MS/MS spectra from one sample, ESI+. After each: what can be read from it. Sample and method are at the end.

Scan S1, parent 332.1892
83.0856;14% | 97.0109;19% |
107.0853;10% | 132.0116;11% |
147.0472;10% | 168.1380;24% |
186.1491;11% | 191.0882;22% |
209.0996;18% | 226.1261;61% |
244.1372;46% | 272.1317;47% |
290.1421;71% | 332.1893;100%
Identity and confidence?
Likely formula C16H29NO4S ([M+H]+, ion C16H30NO4S+). Retention time: 3.7 min.
Ranked candidates for C16H29NO4S [M+H]+: 0.11 CC(C)OC(=O)C1CSC(CCCCCCCCC(=O)O)N1 (in silico); 0.89 other
Peaks: 83.0856 = C6H11+; 97.0109 = C5H5S+; 107.0853 = C8H11+; 132.0116 = C4H6NO2S+; 147.0472 = C6H11O2S+; 168.1380 = C10H18NO+; 186.1491 = C10H20NO2+; 226.1261 = C12H20NOS+; 244.1372 = C12H22NO2S+ (C4H8O2 lost); 272.1317 = C13H22NO3S+ (C3H8O lost); 290.1421 = C13H24NO4S+ (C3H6 lost); 332.1893 = C16H30NO4S+ precursor

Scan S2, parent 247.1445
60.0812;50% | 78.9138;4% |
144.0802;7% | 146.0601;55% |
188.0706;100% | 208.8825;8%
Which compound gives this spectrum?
[M]+ of C14H19N2O2, probably Hypaphorine, C[N+](C)(C)C(Cc1c[nH]c2ccccc12)C(=O)O. Retention time: 1.0 min.
Ranked candidates for C14H19N2O2 [M]+: 0.90 Hypaphorine, C[N+](C)(C)C(Cc1c[nH]c2ccccc12)C(=O)O; 0.10 other
Peaks: 60.0812 = C3H10N+ protonated trimethylamine; 144.0802 = C10H10N+; 146.0601 = C9H8NO+; 188.0706 = C11H10NO2+ (*C(Cc1c[nH]c2ccccc12)C(=O)O)

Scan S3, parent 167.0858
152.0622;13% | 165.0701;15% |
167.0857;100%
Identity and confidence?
Ion formula C13H11+; adduct and structure open. Retention time: 3.2 min.

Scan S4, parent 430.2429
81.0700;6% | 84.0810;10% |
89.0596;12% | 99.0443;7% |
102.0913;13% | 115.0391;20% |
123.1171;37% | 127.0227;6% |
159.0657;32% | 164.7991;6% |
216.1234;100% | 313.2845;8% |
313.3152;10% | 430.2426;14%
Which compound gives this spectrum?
[M+H]+ of C21H35NO8, probably COC(=O)CCC(=O)OCCN1C(C)(C)CC(OC(=O)CCC(=O)OC)CC1(C)C. Retention time: 2.7 min.
Ranked candidates for C21H35NO8 [M+H]+: 0.75 COC(=O)CCC(=O)OCCN1C(C)(C)CC(OC(=O)CCC(=O)OC)CC1(C)C; 0.25 other
Peaks: 81.0700 = C6H9+; 84.0810 = C5H10N+ tetrahydropyridinium (piperidine type); 89.0596 = C4H9O2+ (*CCC(=O)OC); 99.0443 = C5H7O2+; 102.0913 = C5H12NO+; 115.0391 = C5H7O3+ (*C(=O)CCC(=O)OC); 123.1171 = C9H15+; 159.0657 = C7H11O4+ (*CCOC(=O)CCC(=O)OC); 216.1234 = C10H18NO4+; 430.2426 = C21H36NO8+ precursor

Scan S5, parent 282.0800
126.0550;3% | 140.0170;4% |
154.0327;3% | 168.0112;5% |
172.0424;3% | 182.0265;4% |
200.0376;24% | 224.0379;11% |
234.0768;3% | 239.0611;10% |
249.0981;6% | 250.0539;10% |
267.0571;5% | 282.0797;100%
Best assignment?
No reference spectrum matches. Formula candidates: C13H16NO4S+, score 0.86. The first would be C13H15NO4S as [M+H]+. Assuming C13H16NO4S+: peaks explained: 250.0539 C12H12NO3S+, 234.0768 C12H12NO4+, 224.0379 C10H10NO3S+, 200.0376 C8H10NO3S+, 182.0265 C8H8NO2S+, 172.0424 C7H10NO2S+, 168.0112 C7H6NO2S+, 154.0327 C7H8NOS+, 140.0170 C6H6NOS+, 126.0550 C6H8NO2+. Neutral losses: CH4O to 250.0539, CH4S to 234.0768. Retention time: 3.5 min.

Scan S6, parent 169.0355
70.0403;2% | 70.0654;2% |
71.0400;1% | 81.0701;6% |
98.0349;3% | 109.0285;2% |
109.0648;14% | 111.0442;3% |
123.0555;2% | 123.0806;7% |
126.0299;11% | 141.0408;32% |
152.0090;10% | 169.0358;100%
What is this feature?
Tentatively Uric acid, O=c1[nH]c(=O)c2[nH]c(O)nc2[nH]1 (C5H4N4O3, [M+H]+). Class: Imidazopyrimidines. Retention time: 0.4 min.
Ranked candidates for C5H4N4O3 [M+H]+: 0.62 Uric acid, O=c1[nH]c(=O)c2[nH]c(O)nc2[nH]1; 0.16 2,4-dihydro-1H-pyrazolo[4,3-d]pyrimidine-3,5,7-trione, O=c1[nH]c(=O)c2[nH][nH]c(=O)c2[nH]1; 0.06 5-amino-3,6-dihydro-[1,3]oxazolo[4,5-d]pyrimidine-2,7-dione, Nc1nc2[nH]c(=O)oc2c(=O)[nH]1; 0.16 other
Peaks: 98.0349 = C3H4N3O+ (C2HNO2 lost); 126.0299 = C4H4N3O2+ (HNCO lost); 141.0408 = C4H5N4O2+ (CO lost); 169.0358 = C5H5N4O3+ precursor

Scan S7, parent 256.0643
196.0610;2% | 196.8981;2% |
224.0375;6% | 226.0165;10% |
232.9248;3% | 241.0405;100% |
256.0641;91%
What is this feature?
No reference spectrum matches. Formula candidates: C11H14NO4S+, score 0.89; C14H11ClN3+, score 0.11. The first would be C11H13NO4S as [M+H]+. Assuming C11H14NO4S+: peaks explained: 226.0165 C9H8NO4S+, 224.0375 C10H10NO3S+. Retention time: 3.5 min.

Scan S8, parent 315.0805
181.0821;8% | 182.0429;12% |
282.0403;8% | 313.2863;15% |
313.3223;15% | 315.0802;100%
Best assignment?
Tentative composition C10H16N2NaO8+. Retention time: 0.8 min.

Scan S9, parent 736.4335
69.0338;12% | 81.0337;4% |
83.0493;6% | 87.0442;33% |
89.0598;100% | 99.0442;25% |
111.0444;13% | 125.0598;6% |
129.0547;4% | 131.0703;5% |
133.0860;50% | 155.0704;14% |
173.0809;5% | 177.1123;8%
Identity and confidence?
Likely formula C32H62O17 ([M+NH4]+, ion C32H66NO17+). Retention time: 2.7 min.
Ranked candidates for C32H62O17 [M+NH4]+: 0.12 OCCOCCOCCOCCOCCOCCOCCOC1COC2C(OCCOCCOCCOCCOCCOCCO)COC12 (in silico); 0.88 other
Peaks: 69.0338 = C4H5O+; 83.0493 = C5H7O+; 87.0442 = C4H7O2+; 89.0598 = C4H9O2+; 99.0442 = C5H7O2+; 111.0444 = C6H7O2+; 125.0598 = C7H9O2+; 131.0703 = C6H11O3+; 133.0860 = C6H13O3+; 155.0704 = C8H11O3+; 173.0809 = C8H13O4+; 177.1123 = C8H17O4+

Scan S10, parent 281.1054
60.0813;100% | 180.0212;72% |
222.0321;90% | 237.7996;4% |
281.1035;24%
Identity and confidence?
Likely formula C14H18ClN2O2 ([M]+, ion C14H18ClN2O2+). Retention time: 2.4 min.
Ranked candidates for C14H18ClN2O2 [M]+: 0.07 C[N+](C)(C)C(Cc1c[nH]c2ccc(Cl)cc12)C(=O)O (in silico); 0.05 C[N+](C)(C)C(Cc1c[nH]c2c(Cl)cccc12)C(=O)O (in silico); 0.88 other
Peaks: 60.0813 = C3H10N+; 180.0212 = C9H7ClNO+; 222.0321 = C11H9ClNO2+ (C3H9N lost); 281.1035 = C14H18ClN2O2+ precursor

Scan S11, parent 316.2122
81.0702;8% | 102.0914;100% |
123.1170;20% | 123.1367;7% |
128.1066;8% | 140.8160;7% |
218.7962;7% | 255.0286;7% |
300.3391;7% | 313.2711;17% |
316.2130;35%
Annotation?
Tentative composition C16H30NO5+. Retention time: 1.8 min.
Peaks: 81.0702 = C6H9+; 102.0914 = C5H12NO+; 123.1170 = C9H15+; 128.1066 = C7H14NO+; 316.2130 = C16H30NO5+ precursor

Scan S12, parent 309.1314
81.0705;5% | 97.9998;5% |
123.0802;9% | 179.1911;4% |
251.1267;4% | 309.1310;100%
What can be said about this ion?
Tentative composition C14H22NaO6+. Retention time: 4.1 min.
Ranked candidates for C14H22O6 [M+Na]+: 0.12 CCCC1CC(OC(C)=O)C(OC(C)=O)C(CC=O)O1; 0.03 CCC1OC(CC=O)C(OC(C)=O)C(OC(C)=O)C1C; 0.85 other
Peaks: 81.0705 = C6H9+; 97.9998 = C4H2O3+•; 123.0802 = C8H11O+; 309.1310 = C14H22NaO6+ precursor

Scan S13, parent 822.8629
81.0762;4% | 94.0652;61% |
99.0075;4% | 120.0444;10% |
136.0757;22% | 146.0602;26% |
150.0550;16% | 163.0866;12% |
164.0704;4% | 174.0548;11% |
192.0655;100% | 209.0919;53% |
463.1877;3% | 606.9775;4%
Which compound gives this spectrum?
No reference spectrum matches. No confident formula. By mass alone: 136.0757 C8H10NO+, 94.0652 C6H8N+. Often a marker: 136.0757 (tyrosine immonium); isomers are possible. Retention time: 0.5 min.

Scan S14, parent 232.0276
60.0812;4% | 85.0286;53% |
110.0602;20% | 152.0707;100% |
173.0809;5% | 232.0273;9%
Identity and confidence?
[M+H]+ of C8H9NO5S, probably Paracetamol sulfate, CC(=O)Nc1ccc(OS(=O)(=O)O)cc1. Class: Organic sulfuric acids and derivatives. Retention time: 0.5 min.
Ranked candidates for C8H9NO5S [M+H]+: 0.80 Paracetamol sulfate, CC(=O)Nc1ccc(OS(=O)(=O)O)cc1; 0.20 other
Peaks: 85.0286 = C4H5O2+; 110.0602 = C6H8NO+; 152.0707 = C8H10NO2+ (*Oc1ccc(NC(C)=O)cc1); 232.0273 = C8H10NO5S+ precursor

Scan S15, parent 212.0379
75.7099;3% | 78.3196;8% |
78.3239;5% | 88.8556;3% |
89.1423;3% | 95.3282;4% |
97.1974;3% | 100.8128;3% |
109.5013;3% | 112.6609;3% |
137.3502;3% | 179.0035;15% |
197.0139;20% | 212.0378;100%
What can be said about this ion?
Likely formula C9H9NO3S ([M+H]+, ion C9H10NO3S+). Retention time: 2.8 min.

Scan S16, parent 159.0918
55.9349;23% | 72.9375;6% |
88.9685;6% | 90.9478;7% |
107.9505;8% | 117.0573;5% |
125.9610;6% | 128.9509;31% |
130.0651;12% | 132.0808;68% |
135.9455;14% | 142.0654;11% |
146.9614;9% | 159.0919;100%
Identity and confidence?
Ion formula C10H11N2+; adduct and structure open. Retention time: 0.8 min.

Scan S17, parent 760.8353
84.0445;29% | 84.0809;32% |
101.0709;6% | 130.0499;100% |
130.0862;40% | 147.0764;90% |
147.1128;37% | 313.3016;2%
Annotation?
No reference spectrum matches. No confident formula. By mass alone: 147.1128 C6H15N2O2+, 147.0764 C5H11N2O3+, 130.0862 C6H12NO2+, 130.0499 C5H8NO3+, 101.0709 C4H9N2O+, 84.0809 C5H10N+, 84.0445 C4H6NO+. Often a marker: 84.0809 (lysine or pipecolate immonium), 84.0445 (glutamate or glutamine fragment); isomers are possible. Retention time: 0.4 min.

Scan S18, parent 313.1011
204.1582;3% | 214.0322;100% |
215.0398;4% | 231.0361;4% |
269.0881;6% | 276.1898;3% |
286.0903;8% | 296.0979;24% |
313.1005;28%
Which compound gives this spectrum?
Tentative composition C17H17N2O2S+. Retention time: 3.8 min.
Peaks: 214.0322 = C12H8NOS+ (C5H9NO lost); 286.0903 = C16H16NO2S+ (HCN lost); 296.0979 = C17H16N2OS+•; 313.1005 = C17H17N2O2S+ precursor

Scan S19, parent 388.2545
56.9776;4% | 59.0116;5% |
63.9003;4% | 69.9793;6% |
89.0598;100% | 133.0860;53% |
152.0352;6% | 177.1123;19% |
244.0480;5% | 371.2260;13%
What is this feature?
[M+NH4]+ of C16H34O9, probably Octaethylene glycol, OCCOCCOCCOCCOCCOCCOCCOCCO. Class: Organooxygen compounds. Retention time: 2.2 min.
Ranked candidates for C16H34O9 [M+NH4]+: 0.89 Octaethylene glycol, OCCOCCOCCOCCOCCOCCOCCOCCO; 0.11 other
Peaks: 89.0598 = C4H9O2+ (*CCOCCO); 133.0860 = C6H13O3+ (*CCOCCOCCO); 152.0352 = C7H6NO3+; 177.1123 = C8H17O4+ (*CCOCCOCCOCCO)

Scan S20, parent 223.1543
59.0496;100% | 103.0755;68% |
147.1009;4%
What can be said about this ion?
Tentatively Tetraglyme, COCCOCCOCCOCCOC (C10H22O5, [M+H]+). Class: Organooxygen compounds. Retention time: 2.2 min.
Ranked candidates for C10H22O5 [M+H]+: 0.64 Tetraglyme, COCCOCCOCCOCCOC; 0.36 other
Peaks: 59.0496 = C3H7O+; 103.0755 = C5H11O2+; 147.1009 = C7H15O3+ (C3H8O2 lost)

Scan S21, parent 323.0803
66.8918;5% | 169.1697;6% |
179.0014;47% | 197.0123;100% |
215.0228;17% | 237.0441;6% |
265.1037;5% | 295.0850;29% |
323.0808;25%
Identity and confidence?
Reads as metal adduct ion. Retention time: 3.7 min.

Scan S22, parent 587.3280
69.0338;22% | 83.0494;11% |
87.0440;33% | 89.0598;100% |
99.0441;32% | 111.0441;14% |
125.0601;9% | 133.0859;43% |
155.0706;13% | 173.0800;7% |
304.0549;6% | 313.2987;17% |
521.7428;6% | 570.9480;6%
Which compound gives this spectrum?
Likely formula C26H50O14 ([M+H]+, ion C26H51O14+). Retention time: 2.6 min.
Ranked candidates for C26H50O14 [M+H]+: 0.09 OCCOCCOCCOCCOCCOC1COC2C(OCCOCCOCCOCCOCCO)COC12 (in silico); 0.04 O=C(CCCCC(=O)OCCOCCOCCOCCOCCO)OCCOCCOCCOCCOCCO (in silico); 0.87 other
Peaks: 69.0338 = C4H5O+; 83.0494 = C5H7O+; 87.0440 = C4H7O2+; 89.0598 = C4H9O2+; 99.0441 = C5H7O2+; 111.0441 = C6H7O2+; 125.0601 = C7H9O2+; 133.0859 = C6H13O3+; 155.0706 = C8H11O3+; 173.0800 = C8H13O4+

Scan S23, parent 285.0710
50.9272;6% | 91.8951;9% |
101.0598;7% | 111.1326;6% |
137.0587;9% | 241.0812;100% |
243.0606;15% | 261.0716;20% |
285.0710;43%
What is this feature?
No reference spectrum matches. Formula candidates: C14H18ClO2S+, score 0.24. Neutral losses: C2H2O to 243.0606, CO2 to 241.0812. By mass alone: 101.0598 C5H9O2+. Retention time: 3.7 min.

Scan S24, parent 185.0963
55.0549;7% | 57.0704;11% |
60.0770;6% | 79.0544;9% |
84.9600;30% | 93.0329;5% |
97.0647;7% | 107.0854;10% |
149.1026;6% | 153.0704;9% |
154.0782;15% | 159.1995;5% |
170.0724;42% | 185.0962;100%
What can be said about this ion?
Likely formula C13H12O ([M+H]+, ion C13H13O+). Retention time: 4.0 min.
Ranked candidates for C13H12O [M+H]+: 0.15 COc1ccc(-c2ccccc2)cc1; 0.03 1-methoxyheptalene, COC1=CC=CC=C2C=CC=CC=C21; 0.82 other
Peaks: 55.0549 = C4H7+; 79.0544 = C6H7+; 93.0329 = C6H5O+ (C7H8 lost); 97.0647 = C6H9O+ (C7H4 lost); 153.0704 = C12H9+ (CH4O lost); 154.0782 = C12H10+•; 170.0724 = C12H10O+•; 185.0962 = C13H13O+ precursor

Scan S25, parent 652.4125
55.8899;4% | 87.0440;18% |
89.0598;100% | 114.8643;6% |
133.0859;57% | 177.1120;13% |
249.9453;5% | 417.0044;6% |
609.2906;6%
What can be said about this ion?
[M+NH4]+ of C28H58O15, probably HO-PEG14-OH, OCCOCCOCCOCCOCCOCCOCCOCCOCCOCCOCCOCCOCCOCCO. Class: Organooxygen compounds. Retention time: 2.7 min.
Ranked candidates for C28H58O15 [M+NH4]+: 0.85 HO-PEG14-OH, OCCOCCOCCOCCOCCOCCOCCOCCOCCOCCOCCOCCOCCOCCO; 0.15 other
Peaks: 87.0440 = C4H7O2+; 89.0598 = C4H9O2+ (*CCOCCO); 133.0859 = C6H13O3+ (*CCOCCOCCO); 177.1120 = C8H17O4+ (*CCOCCOCCOCCO)

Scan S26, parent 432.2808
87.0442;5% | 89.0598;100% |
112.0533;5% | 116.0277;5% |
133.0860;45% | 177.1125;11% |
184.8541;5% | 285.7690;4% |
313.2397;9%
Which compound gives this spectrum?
[M+NH4]+ of C18H38O10, probably Nonaethylene glycol, OCCOCCOCCOCCOCCOCCOCCOCCOCCO. Class: Organooxygen compounds. Retention time: 2.3 min.
Ranked candidates for C18H38O10 [M+NH4]+: 0.85 Nonaethylene glycol, OCCOCCOCCOCCOCCOCCOCCOCCOCCO; 0.15 other
Peaks: 87.0442 = C4H7O2+; 89.0598 = C4H9O2+ (*CCOCCO); 133.0860 = C6H13O3+ (*CCOCCOCCO); 177.1125 = C8H17O4+ (*CCOCCOCCOCCO)

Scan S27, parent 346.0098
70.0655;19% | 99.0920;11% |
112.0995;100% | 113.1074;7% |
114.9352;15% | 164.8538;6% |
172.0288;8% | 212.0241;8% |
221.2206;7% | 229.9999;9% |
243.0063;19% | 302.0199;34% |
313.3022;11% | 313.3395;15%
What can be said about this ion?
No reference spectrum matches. No confident formula. Neutral losses: CO2 to 302.0199. By mass alone: 113.1074 C6H13N2+, 99.0920 C5H11N2+, 70.0655 C4H8N+. Often a marker: 70.0655 (proline immonium); isomers are possible. Retention time: 0.6 min.

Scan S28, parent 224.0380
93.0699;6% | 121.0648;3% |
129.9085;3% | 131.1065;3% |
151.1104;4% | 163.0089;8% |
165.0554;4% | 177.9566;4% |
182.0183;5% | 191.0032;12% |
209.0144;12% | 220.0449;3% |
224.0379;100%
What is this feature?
Likely formula C10H9NO3S ([M+H]+, ion C10H10NO3S+). Retention time: 2.4 min.
Ranked candidates for C10H9NO3S [M+H]+: 0.15 COc1ccc2c(c1OC)C(=O)NC2=S (in silico); 0.85 other
Peaks: 93.0699 = C7H9+; 121.0648 = C8H9O+; 163.0089 = C8H5NOS+•; 165.0554 = C9H9O3+ (CHNS lost); 191.0032 = C9H5NO2S+•; 209.0144 = C9H7NO3S+•; 224.0379 = C10H10NO3S+ precursor

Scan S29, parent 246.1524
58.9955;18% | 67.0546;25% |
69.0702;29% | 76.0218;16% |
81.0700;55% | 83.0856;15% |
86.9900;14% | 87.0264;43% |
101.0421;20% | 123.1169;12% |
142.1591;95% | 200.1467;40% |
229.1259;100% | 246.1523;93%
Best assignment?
[M+H]+ of C12H23NO2S, probably 2-octyl-1,3-thiazolidine-4-carboxylic acid, CCCCCCCCC1NC(C(=O)O)CS1. Class: Carboxylic acids and derivatives. Retention time: 3.7 min.
Ranked candidates for C12H23NO2S [M+H]+: 0.70 2-octyl-1,3-thiazolidine-4-carboxylic acid, CCCCCCCCC1NC(C(=O)O)CS1; 0.30 other
Peaks: 58.9955 = C2H3S+; 67.0546 = C5H7+; 69.0702 = C5H9+; 76.0218 = C2H6NS+; 81.0700 = C6H9+; 83.0856 = C6H11+; 86.9900 = C3H3OS+; 87.0264 = C4H7S+; 101.0421 = C5H9S+; 123.1169 = C9H15+; 142.1591 = C9H20N+; 200.1467 = C11H22NS+ (CH2O2 lost); 229.1259 = C12H21O2S+ (NH3 lost); 246.1523 = C12H24NO2S+ precursor

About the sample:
Sample origin: Homo sapiens
MS platform: Q Exactive
Material: plasma
Clinical group: osteoarthritis
Project: 05122022 Osteoarthritis plasma
Keywords: plasma, arthritis
